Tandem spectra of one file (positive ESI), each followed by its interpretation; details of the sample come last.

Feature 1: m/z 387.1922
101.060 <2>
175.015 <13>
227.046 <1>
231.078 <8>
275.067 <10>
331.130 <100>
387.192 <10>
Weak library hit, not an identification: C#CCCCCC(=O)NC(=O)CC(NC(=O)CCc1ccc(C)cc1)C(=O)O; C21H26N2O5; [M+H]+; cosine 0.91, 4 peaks. Candidate ion formulas, none certain: C19H32O6P+, score 0.35. Precursor loses C4H8 to 331.130. Retention time: 9.1 min.

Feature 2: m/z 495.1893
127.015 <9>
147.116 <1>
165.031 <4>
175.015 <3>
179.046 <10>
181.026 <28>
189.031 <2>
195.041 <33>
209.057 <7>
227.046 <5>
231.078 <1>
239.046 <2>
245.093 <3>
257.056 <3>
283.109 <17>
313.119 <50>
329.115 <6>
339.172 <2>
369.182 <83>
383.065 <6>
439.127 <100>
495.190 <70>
Candidate ion formulas, none certain: C21H37O9P2+, score 0.65. If right, neutral C21H36O9P2, [M+H]+. Under C21H37O9P2+: peaks explained: 439.127 C17H29O9P2+, 383.065 C13H21O9P2+, 369.182 C19H30O5P+, 329.115 C15H22O6P+, 313.119 C15H22O5P+, 283.109 C14H20O4P+, 227.046 C10H12O4P+, 209.057 C7H14O5P+, 195.041 C6H12O5P+, 181.026 C5H10O5P+, 179.046 C6H12O4P+, 127.015 C2H8O4P+. Precursor loses C4H8 to 439.127. Retention time: 9.1 min.

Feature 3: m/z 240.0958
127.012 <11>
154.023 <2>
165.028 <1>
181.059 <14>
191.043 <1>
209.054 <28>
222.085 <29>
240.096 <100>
Precursor loses H2O to 222.085, CH5N to 209.054. Retention time: 8.4 min.

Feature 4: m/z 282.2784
95.085 <11> (C7H11+)
97.065 <4> (C6H9O+)
97.101 <15> (C7H13+)
100.076 <7> (C5H10NO+)
107.085 <4> (C8H11+)
109.101 <9> (C8H13+)
111.080 <6> (C7H11O+)
111.117 <11> (C8H15+)
114.091 <12> (C6H12NO+)
121.101 <9> (C9H13+)
123.117 <6> (C9H15+)
125.096 <6> (C8H13O+)
125.132 <4> (C9H17+)
128.107 <10> (C7H14NO+)
135.117 <13> (C10H15+)
137.132 <4> (C10H17+)
139.112 <5> (C9H15O+)
142.122 <7> (C8H16NO+)
149.132 <12> (C11H17+)
151.148 <4> (C11H19+)
153.127 <4> (C10H17O+)
156.138 <5> (C9H18NO+)
163.148 <9>
165.163 <3> (C12H21+)
167.143 <3> (C11H19O+)
170.154 <5> (C10H20NO+)
177.163 <6>
184.169 <4> (C11H22NO+ (loss of C7H14))
191.179 <4>
198.185 <4> (C12H24NO+ (loss of C6H12))
212.201 <3> (C13H26NO+ (loss of C5H10))
226.216 <3> (C14H28NO+ (loss of C4H8))
247.242 <38> (C18H31+ (loss of H2O + NH3))
265.216 <3>
265.252 <33> (C18H33O+ (loss of NH3))
282.279 <100> (C18H36NO+ precursor)
Tentatively the lipid FA 18:1 amide (C18H35NO, [M+H]+). Retention time: 10.0 min.

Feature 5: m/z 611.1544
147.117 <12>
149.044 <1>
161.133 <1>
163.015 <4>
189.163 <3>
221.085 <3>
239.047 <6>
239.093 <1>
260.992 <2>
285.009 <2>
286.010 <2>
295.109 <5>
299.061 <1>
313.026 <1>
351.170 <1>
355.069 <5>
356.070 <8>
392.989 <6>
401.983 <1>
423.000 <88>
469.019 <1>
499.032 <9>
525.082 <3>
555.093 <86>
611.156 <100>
Precursor loses C4H8 to 555.093. Small ions: 147.117 C11H15+. Retention time: 8.8 min.

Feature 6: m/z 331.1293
101.060 <7> (C5H9O2+)
175.015 <68> (C6H8O4P+)
181.026 <2>
227.047 <6> (C10H12O4P+)
231.078 <21> (C10H16O4P+)
275.068 <21> (C11H16O6P+ (loss of C4H8))
331.130 <100> (C15H24O6P+ precursor)
Tentative composition C15H24O6P+. Retention time: 9.6 min.
Structure candidates for C15H23O6P [M+H]+, most likely first: 0.15 CCCCOP(=O)(OCC1(CO)COC1)Oc1ccccc1 (in silico) | 0.85 something else

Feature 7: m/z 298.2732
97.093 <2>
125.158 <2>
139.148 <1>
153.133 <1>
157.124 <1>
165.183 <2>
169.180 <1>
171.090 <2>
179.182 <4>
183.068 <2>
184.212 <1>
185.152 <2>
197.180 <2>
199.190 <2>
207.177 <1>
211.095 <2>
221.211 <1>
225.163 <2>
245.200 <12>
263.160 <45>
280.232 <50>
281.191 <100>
Tentative composition C18H36NO2+. Much of the strong signal is not assigned to this ion. Retention time: 9.1 min.

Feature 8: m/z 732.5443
97.065 <3>
99.080 <6> (C6H11O+)
101.096 <2>
115.075 <21> (C6H11O2+)
117.091 <100> (C6H13O2+)
128.953 <2>
157.122 <3>
174.826 <2>
175.132 <32> (C9H19O3+)
184.073 <9>
233.175 <9> (C12H25O4+)
352.077 <2>
382.469 <2>
403.766 <2>
488.290 <2>
621.989 <2>
Likely PPG (12), CC(O)COC(C)COC(C)COC(C)COC(C)COC(C)COC(C)COC(C)COC(C)COC(C)COC(C)COC(C)CO (C36H74O13, [M+NH4]+). Class: Organooxygen compounds. Retention time: 10.3 min.
Structure candidates for C36H74O13 [M+NH4]+, most likely first: 0.88 PPG (12), CC(O)COC(C)COC(C)COC(C)COC(C)COC(C)COC(C)COC(C)COC(C)COC(C)COC(C)COC(C)CO | 0.12 something else

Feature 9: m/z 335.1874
95.086 <2>
115.112 <1>
125.015 <3>
130.123 <2>
138.010 <3>
140.026 <10> (C7H7ClN+)
163.031 <4>
170.096 <4> (C12H12N+)
171.104 <3>
172.112 <2>
178.041 <1>
179.062 <11> (C11H12Cl+)
180.175 <3>
184.112 <8> (C13H14N+)
191.062 <7> (C12H12Cl+)
196.169 <56> (C12H22NO+)
205.065 <3>
205.170 <5> (C13H21N2+)
206.073 <32> (C12H13ClN+)
207.080 <1>
208.088 <11> (C12H15ClN+)
218.073 <2>
219.081 <2>
220.089 <8> (C13H15ClN+)
224.120 <3>
233.084 <7> (C13H14ClN2+)
234.104 <19> (C14H17ClN+)
252.115 <100> (C14H19ClNO+ (loss of C5H9N))
282.185 <4>
283.193 <2>
290.167 <6> (C18H25ClN+ (loss of CH3NO))
300.151 <2>
317.178 <36> (C19H26ClN2+ (loss of H2O))
317.259 <6>
318.162 <63> (C19H25ClNO+ (loss of NH3))
335.189 <41> (C19H28ClN2O+ precursor)
Likely formula C19H27ClN2O ([M+H]+, ion C19H28ClN2O+). Retention time: 9.7 min.

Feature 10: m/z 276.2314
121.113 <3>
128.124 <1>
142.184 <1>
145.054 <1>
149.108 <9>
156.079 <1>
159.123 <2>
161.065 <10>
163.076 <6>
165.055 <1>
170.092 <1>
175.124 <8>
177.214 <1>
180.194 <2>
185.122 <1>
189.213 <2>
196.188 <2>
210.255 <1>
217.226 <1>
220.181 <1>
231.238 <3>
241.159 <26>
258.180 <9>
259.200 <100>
The ion is C18H30NO+. A better scan would help confirm this. Much of the strong signal is not assigned to this ion. Retention time: 8.8 min.

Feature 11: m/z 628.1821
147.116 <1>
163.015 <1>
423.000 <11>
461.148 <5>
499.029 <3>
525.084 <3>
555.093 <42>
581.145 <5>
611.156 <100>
Candidate ion formulas, none certain: C22H34N3O18+, score 0.51; C34H30NO11+, score 0.10. Under C22H34N3O18+: peaks explained: 611.156 C22H31N2O18+, 581.145 C21H29N2O17+, 555.093 C18H23N2O18+, 423.000 C8H11N2O18+. Precursor loses NH3 to 611.156. Retention time: 8.2 min.

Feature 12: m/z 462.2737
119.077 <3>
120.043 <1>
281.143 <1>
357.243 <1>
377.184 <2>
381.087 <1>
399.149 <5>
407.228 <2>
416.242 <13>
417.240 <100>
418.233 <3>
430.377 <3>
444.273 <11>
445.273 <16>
Candidate ion formulas, none certain: C28H36N3O3+, score 0.35. Retention time: 8.8 min.

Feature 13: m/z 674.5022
99.081 <6> (C6H11O+)
101.096 <3>
109.923 <2>
115.075 <21> (C6H11O2+)
117.091 <100> (C6H13O2+)
157.121 <3>
175.132 <35> (C9H19O3+)
233.174 <12> (C12H25O4+)
249.922 <2>
322.035 <2>
334.791 <2>
395.900 <2>
451.471 <2>
566.912 <2>
Likely PPG (11), CC(O)COC(C)COC(C)COC(C)COC(C)COC(C)COC(C)COC(C)COC(C)COC(C)COC(C)CO (C33H68O12, [M+NH4]+). Class: Organooxygen compounds. Retention time: 9.4 min.
Structure candidates for C33H68O12 [M+NH4]+, most likely first: 0.71 PPG (11), CC(O)COC(C)COC(C)COC(C)COC(C)COC(C)COC(C)COC(C)COC(C)COC(C)COC(C)CO | 0.29 something else

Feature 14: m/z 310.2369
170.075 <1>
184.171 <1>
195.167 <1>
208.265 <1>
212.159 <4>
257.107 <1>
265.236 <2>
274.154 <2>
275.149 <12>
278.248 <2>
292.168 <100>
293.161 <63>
The ion is C18H32NO3+. A better scan would help confirm this. Much of the strong signal is not assigned to this ion. Retention time: 8.3 min.

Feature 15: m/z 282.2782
93.070 <8> (C7H9+)
95.086 <31> (C7H11+)
97.065 <14> (C6H9O+)
97.101 <50> (C7H13+)
100.076 <22> (C5H10NO+)
107.085 <15> (C8H11+)
109.101 <26> (C8H13+)
111.080 <19> (C7H11O+)
111.117 <31> (C8H15+)
114.091 <36> (C6H12NO+)
121.101 <29> (C9H13+)
123.117 <16> (C9H15+)
125.096 <18> (C8H13O+)
125.132 <8> (C9H17+)
128.107 <26> (C7H14NO+)
135.117 <40> (C10H15+)
137.132 <9> (C10H17+)
139.112 <16> (C9H15O+)
142.122 <16> (C8H16NO+)
149.132 <34> (C11H17+)
151.148 <7> (C11H19+)
153.127 <11> (C10H17O+)
156.138 <10> (C9H18NO+)
163.148 <22>
165.164 <7> (C12H21+)
167.143 <7> (C11H19O+)
170.154 <10> (C10H20NO+)
177.164 <14>
181.158 <7> (C12H21O+)
184.169 <7> (C11H22NO+ (loss of C7H14))
191.179 <11>
198.185 <6> (C12H24NO+ (loss of C6H12))
226.216 <6> (C14H28NO+ (loss of C4H8))
247.242 <63> (C18H31+ (loss of H2O + NH3))
265.252 <46> (C18H33O+ (loss of NH3))
282.279 <100> (C18H36NO+ precursor)
Tentatively the lipid FA 18:1 amide (C18H35NO, [M+H]+). Retention time: 9.0 min.

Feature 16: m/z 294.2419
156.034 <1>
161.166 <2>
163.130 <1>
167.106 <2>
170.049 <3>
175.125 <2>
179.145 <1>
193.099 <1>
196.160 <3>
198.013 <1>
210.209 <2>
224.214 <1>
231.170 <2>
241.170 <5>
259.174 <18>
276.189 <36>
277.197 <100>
The ion is C18H32NO2+. A better scan would help confirm this. Much of the strong signal is not assigned to this ion. Retention time: 10.2 min.

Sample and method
Species: Mus musculus
MS platform: LTQ Orbitrap Velos
Sample: extract: MPLEx chloroform/methanol, lipid phase; strain: C57BL/6J; time: 4 days; treatment: mock (PBS); method: LC-MS/MS lipidomics, positive mode, C18 150 mm; material: brain cortex
Title: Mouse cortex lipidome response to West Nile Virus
Tags: omics, lipidomics, WNV
